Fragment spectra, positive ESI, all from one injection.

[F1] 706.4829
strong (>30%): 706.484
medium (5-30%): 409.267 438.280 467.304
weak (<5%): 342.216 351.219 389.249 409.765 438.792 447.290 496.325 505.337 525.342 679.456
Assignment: Best ion formula, uncertain: C40H69NO7P+. A better scan would help confirm this. It comes off at 12.2 min.

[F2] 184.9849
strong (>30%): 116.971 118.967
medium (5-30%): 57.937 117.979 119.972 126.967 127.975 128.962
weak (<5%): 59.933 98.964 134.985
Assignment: Likely inorganic or metal-containing ion. Estimated probability 0.80. It comes off at 12.7 min.

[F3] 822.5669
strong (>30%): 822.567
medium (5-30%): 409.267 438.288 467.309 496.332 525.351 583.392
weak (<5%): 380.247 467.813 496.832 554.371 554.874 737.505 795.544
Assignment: Unknown. It comes off at 12.7 min.

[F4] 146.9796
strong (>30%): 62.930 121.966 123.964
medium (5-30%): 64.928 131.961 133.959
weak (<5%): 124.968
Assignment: Likely inorganic or metal-containing ion. Estimated probability 0.80. It comes off at 13.2 min.

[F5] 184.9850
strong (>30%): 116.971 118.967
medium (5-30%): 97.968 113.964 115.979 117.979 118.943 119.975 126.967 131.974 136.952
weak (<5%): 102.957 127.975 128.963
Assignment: Likely inorganic or metal-containing ion. Estimated probability 0.80. It comes off at 13.3 min.

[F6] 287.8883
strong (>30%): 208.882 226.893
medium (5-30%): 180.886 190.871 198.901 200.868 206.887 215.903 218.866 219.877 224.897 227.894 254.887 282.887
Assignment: Likely inorganic or metal-containing ion. Estimated probability 0.80. It comes off at 13.4 min.

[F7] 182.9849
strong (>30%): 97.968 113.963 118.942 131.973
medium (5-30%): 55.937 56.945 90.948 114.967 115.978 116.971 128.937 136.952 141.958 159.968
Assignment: Likely inorganic or metal-containing ion. Estimated probability 0.80. It comes off at 13.4 min.

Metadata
Source given for the study: food metagenome
Acquired on: maXis
Study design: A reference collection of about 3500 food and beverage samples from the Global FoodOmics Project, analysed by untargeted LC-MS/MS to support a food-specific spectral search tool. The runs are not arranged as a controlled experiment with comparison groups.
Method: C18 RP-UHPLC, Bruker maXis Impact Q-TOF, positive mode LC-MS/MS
Extract: ethanol
Material: food and beverage
Data set: Global Foodomics dataset 3500
